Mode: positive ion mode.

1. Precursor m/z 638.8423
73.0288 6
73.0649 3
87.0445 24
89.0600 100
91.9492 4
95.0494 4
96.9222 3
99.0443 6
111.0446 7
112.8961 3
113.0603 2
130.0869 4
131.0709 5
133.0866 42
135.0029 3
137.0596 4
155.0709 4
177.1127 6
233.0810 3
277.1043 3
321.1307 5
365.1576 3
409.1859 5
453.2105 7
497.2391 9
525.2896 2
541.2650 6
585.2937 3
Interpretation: Fragments with one fitting formula: 89.0600 C4H9O2+, 87.0445 C4H7O2+, 73.0288 C3H5O2+. Retention 1.3 min. Collision energy 27.5.

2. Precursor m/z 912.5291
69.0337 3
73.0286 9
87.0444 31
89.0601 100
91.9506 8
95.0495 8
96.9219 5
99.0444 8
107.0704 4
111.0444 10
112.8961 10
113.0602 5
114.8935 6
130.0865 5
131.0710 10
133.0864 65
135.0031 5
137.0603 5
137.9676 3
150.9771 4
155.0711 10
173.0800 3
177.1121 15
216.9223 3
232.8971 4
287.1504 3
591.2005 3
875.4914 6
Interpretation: Fragments with one fitting formula: 89.0601 C4H9O2+, 87.0444 C4H7O2+, 73.0286 C3H5O2+. Retention 1.2 min. Collision energy 27.5.

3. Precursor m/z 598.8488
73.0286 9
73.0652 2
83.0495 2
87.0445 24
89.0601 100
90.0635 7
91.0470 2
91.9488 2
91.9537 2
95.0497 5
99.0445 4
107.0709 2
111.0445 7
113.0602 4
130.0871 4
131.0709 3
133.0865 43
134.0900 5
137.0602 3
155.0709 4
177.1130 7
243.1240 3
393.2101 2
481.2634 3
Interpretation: Fragments with one fitting formula: 89.0601 C4H9O2+, 87.0445 C4H7O2+, 73.0286 C3H5O2+. Retention 1.2 min. Collision energy 27.5.

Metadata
Acquired on: Thermo Q Exactive Orbitrap
This injection: run type: pooled QC; chromatography: Reversed phase; Thermo Acclaim C30 (150 x 2.1mm,3um); material: Blood (plasma)
Dataset: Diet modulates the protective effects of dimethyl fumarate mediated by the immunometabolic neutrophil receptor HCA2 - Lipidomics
